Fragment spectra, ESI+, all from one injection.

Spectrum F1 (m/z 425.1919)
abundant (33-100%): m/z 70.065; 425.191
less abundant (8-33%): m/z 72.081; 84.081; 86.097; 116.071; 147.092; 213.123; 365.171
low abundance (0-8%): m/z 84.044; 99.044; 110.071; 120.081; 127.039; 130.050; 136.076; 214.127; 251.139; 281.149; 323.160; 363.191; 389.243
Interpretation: Losses from the precursor: C2H4O2 to 365.171. Tentative composition C20H29N2O8+. A better scan would help confirm this. Retention time: 2.1 min.

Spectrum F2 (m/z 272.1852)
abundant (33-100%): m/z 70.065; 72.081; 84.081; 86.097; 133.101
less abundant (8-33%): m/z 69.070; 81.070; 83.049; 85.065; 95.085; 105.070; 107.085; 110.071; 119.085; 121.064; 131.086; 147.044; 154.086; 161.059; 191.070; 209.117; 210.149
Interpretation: Tentative composition C14H26NO4+. A better scan would help confirm this. Retention time: 2.1 min.

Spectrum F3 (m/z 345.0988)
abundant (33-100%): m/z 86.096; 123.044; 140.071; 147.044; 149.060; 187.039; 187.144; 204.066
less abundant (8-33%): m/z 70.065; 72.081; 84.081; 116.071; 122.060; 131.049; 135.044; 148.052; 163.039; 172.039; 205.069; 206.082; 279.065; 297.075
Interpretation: Low-mass fragments fit 116.071 C5H10NO2+, 86.096 C5H12N+, 84.081 C5H10N+, 72.081 C4H10N+, 70.065 C4H8N+. Formula: undetermined. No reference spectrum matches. Retention time: 2.1 min.

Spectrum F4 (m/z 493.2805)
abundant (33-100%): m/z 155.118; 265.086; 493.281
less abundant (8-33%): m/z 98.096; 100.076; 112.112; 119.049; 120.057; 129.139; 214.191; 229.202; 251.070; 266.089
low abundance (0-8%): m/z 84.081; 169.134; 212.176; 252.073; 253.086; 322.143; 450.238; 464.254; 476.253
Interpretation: Fragments: 265.086 C17H13O3+, 251.070 C16H11O3+, 155.118 C8H15N2O+. Tentatively O=C1C2c3cc(ccc3OC2c2ccc(O)cc2)C2CC(O)=NCCCN1CCCCNCCCN2 or a related isomer (C28H36N4O4, [M+H]+). Retention time: 2.1 min.
Structure candidates for C28H36N4O4 [M+H]+, most likely first: O=C1C2c3cc(ccc3OC2c2ccc(O)cc2)C2CC(O)=NCCCN1CCCCNCCCN2, p=0.35 | O=C1CC2NCCCNCCCCN(CCCN1)C(=O)C=Cc1ccc(O)c(c1)Oc1ccc2cc1, p=0.12 | O=C1CC2NCCCNCCCCN(CCCN1)C(=O)C1c3c(cccc32)OC1c1ccc(O)cc1, p=0.11 | O=C1CC2NCCCCNCCCN(CCCN1)C(=O)C1c3cc2ccc3OC1c1ccc(O)cc1, p=0.06 | other, p=0.36

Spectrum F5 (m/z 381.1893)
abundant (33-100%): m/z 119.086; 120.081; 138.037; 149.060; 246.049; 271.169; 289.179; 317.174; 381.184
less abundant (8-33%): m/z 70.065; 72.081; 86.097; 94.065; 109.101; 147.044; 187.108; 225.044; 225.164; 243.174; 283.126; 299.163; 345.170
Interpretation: Losses from the precursor: CH2O2 + H2O to 317.174. Low-mass fragments fit 120.081 C8H10N+, 119.086 C9H11+, 109.101 C8H13+, 86.097 C5H12N+, 70.065 C4H8N+. Formula: undetermined. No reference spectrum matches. Retention time: 2.1 min.

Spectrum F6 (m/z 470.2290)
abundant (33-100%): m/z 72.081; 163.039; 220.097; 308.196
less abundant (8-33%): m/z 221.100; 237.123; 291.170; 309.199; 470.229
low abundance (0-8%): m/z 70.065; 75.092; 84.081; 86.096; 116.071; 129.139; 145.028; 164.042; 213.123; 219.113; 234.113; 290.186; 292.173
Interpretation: Tentatively NCCCN(CCCCNC(=O)C=Cc1ccc(O)c(O)c1)C(=O)C=Cc1ccc(O)c(O)c1 or a related isomer (C25H31N3O6, [M+H]+). Retention time: 2.1 min.
Structure candidates for C25H31N3O6 [M+H]+, most likely first: Di-caffeoyl-spermidine, O=C(C=Cc1ccc(O)c(O)c1)NCCCCNCCCNC(=O)C=Cc1ccc(O)c(O)c1, p=0.30 | NCCCCN(CCCNC(=O)C=Cc1ccc(O)c(O)c1)C(=O)C=Cc1ccc(O)c(O)c1, p=0.11 | NCCCN(CCCCNC(=O)C=Cc1ccc(O)c(O)c1)C(=O)C=Cc1ccc(O)c(O)c1, p=0.06 | other, p=0.53

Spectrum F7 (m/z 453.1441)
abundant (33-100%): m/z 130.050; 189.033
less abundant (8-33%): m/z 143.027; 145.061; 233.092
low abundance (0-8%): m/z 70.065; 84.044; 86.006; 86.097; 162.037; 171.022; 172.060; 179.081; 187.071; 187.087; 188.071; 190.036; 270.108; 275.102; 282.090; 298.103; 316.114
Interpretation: Fragments: 143.027 C5H7N2OS+, 130.050 C5H8NO3+. C19H25N4O7S+; most likely C19H24N4O7S as [M+H]+. No structure assigned. Retention time: 2.1 min.
Structure candidates for C19H24N4O7S [M+H]+, most likely first: CC(=O)NC(CCC(=O)NC(CSC=Nc1ccccc1)C(=O)NCC(=O)O)C(=O)O (in silico), p=0.18 | other, p=0.82

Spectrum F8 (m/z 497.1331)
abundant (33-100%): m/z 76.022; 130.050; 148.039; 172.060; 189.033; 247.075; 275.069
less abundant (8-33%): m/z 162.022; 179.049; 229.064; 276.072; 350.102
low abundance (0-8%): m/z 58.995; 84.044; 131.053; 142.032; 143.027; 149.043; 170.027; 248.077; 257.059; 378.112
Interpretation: Peaks explained: 350.102 C12H20N3O7S+, 172.060 C7H10NO4+, 162.022 C5H8NO3S+, 148.039 C8H6NO2+, 130.050 C5H8NO3+, 76.022 C2H6NS+. C20H25N4O9S+; most likely C20H24N4O9S as [M+H]+. No structure assigned. Likely class: Carboxylic acids and derivatives. Retention time: 2.2 min.

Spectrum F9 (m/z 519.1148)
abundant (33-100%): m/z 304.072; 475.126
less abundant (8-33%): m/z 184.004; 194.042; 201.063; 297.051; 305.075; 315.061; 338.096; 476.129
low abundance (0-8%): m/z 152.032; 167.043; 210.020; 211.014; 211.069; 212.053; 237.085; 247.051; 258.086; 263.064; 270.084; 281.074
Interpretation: Losses from the precursor: CO2 to 475.126. C20H24N4NaO9S+; most likely C20H24N4O9S as [M+Na]+. No structure assigned. Likely class: Carboxylic acids and derivatives. Another ion of the same compound would help confirm this. Retention time: 2.2 min.

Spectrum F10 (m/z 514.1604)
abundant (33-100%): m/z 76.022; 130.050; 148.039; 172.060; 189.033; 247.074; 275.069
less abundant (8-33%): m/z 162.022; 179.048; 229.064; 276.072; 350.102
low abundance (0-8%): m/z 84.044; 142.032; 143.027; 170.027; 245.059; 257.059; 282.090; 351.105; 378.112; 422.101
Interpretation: Tentative composition C20H28N5O9S+. Another ion of the same compound would help confirm this. Retention time: 2.2 min.

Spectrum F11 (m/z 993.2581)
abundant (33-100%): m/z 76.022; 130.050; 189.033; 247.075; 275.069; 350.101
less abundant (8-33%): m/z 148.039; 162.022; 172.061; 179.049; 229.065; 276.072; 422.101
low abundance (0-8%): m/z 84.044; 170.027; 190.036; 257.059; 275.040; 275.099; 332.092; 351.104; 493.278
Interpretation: C40H49N8O18S2+; most likely C20H24N4O9S as [2M+H]+. No structure assigned. Likely class: Carboxylic acids and derivatives. Another ion of the same compound would help confirm this. Retention time: 2.2 min.

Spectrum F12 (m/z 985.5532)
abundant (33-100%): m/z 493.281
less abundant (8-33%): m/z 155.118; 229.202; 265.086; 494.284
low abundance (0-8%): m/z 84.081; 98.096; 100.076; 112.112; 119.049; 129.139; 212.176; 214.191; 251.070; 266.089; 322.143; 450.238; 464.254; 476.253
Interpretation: Tentative composition C56H73N8O8+. Retention time: 2.2 min.

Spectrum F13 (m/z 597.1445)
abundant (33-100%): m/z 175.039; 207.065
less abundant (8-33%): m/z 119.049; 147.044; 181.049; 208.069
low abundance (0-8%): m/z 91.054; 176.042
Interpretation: Tentative composition C26H29O16+. Likely class: Organooxygen compounds. Retention time: 2.2 min.

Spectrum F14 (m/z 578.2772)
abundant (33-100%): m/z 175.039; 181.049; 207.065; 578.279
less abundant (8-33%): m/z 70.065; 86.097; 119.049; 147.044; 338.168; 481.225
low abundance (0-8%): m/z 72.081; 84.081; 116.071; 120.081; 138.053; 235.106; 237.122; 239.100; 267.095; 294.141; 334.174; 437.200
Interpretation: Tentative composition C25H41N5NaO9+. Retention time: 2.2 min.

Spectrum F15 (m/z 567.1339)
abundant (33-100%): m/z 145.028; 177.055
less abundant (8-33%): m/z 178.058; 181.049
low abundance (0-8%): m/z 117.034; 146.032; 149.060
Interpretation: Tentative composition C25H27O15+. Retention time: 2.2 min.
Structure candidates for C25H26O15 [M+H]+, most likely first: COc1cc(C=CC(=O)OC(C(=O)O)C(O)C(O)C(OC(=O)c2cc(OC)c(O)c(OC)c2)C(=O)O)ccc1O (in silico), p=0.13 | other, p=0.87

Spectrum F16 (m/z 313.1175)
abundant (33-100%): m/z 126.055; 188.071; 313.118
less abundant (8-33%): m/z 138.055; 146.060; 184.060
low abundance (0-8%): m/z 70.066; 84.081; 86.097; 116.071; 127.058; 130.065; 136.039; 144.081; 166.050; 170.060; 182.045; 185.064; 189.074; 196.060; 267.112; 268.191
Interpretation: [M+H]+ of C17H16N2O4; best candidate, uncertain: Calipyridone C, Cc1cc(O)cc(=O)n1C(Cc1c[nH]c2ccccc12)C(=O)O. Retention time: 2.3 min.
Structure candidates for C17H16N2O4 [M+H]+, most likely first: Calipyridone C, Cc1cc(O)cc(=O)n1C(Cc1c[nH]c2ccccc12)C(=O)O, p=0.51 | 2-(2,6-dihydroxyanilino)-3-(1H-indol-3-yl)propanoic acid, O=C(O)C(Cc1c[nH]c2ccccc12)Nc1c(O)cccc1O, p=0.03 | other, p=0.46

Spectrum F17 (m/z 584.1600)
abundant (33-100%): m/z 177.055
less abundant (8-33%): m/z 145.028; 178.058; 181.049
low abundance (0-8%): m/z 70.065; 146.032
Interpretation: Main product ions: 181.049 C9H9O4+, 177.055 C10H9O3+, 145.028 C9H5O2+. Tentative composition C25H30NO15+. Retention time: 2.3 min.
Structure candidates for C25H26O15 [M+NH4]+, most likely first: COc1cc(C=CC(=O)OC(C(=O)O)C(O)C(O)C(OC(=O)c2cc(OC)c(O)c(OC)c2)C(=O)O)ccc1O (in silico), p=0.09 | COc1cc(C=CC(=O)OC(C(O)C(=O)O)C(O)C(OC(=O)c2cc(OC)c(O)c(OC)c2)C(=O)O)ccc1O (in silico), p=0.04 | other, p=0.87

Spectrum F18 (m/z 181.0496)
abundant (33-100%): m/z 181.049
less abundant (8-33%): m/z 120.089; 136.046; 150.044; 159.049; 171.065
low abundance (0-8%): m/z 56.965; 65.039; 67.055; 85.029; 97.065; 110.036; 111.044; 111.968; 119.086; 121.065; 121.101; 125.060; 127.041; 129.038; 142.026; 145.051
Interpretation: Composition C9H9O4+; not identified further. Retention time: 2.3 min.

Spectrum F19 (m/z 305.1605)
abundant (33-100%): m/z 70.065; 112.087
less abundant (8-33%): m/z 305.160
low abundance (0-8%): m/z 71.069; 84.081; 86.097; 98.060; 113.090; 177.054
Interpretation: Tentative composition C15H21N4O3+. Retention time: 2.3 min.
Structure candidates for C15H20N4O3 [M+H]+, most likely first: COc1cc(C=CC(=O)NC2CCCN2C(=N)N)ccc1O (in silico), p=0.13 | other, p=0.87

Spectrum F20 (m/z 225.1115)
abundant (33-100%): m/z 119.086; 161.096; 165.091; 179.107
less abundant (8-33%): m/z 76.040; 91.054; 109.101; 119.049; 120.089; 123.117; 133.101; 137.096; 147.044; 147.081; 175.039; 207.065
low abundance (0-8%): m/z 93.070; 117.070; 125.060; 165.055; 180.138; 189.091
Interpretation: Losses from the precursor: CH2O2 to 179.107, C2H4O2 to 165.091, CH2O2 + H2O to 161.096. C12H17O4+; most likely C12H16O4 as [M+H]+. No structure assigned. Retention time: 2.3 min.

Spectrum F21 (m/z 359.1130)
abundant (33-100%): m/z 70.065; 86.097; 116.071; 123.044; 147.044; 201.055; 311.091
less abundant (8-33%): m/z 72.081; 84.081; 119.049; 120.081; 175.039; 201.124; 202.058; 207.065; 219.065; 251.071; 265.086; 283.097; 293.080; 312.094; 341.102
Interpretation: Losses from the precursor: H2O to 341.102. Low-mass fragments fit 116.071 C5H10NO2+, 86.097 C5H12N+, 84.081 C5H10N+, 72.081 C4H10N+, 70.065 C4H8N+. Formula: undetermined. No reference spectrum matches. Retention time: 2.3 min.

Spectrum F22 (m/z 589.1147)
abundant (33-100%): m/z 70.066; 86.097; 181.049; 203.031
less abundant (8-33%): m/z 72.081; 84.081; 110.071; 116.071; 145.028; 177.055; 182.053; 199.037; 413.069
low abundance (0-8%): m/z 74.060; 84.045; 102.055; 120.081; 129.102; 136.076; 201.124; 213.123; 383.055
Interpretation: Low-mass fragments fit 116.071 C5H10NO2+, 86.097 C5H12N+, 84.081 C5H10N+, 72.081 C4H10N+, 70.066 C4H8N+. Formula: undetermined. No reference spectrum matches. Retention time: 2.3 min.

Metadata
Species: Mus musculus
Instrument: Q Exactive
Study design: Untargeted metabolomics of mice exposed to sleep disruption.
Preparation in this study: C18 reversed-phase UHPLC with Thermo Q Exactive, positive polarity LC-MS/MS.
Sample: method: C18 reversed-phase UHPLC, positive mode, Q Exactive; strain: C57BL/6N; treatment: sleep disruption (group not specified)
Project: ONR MouseStudy
MassIVE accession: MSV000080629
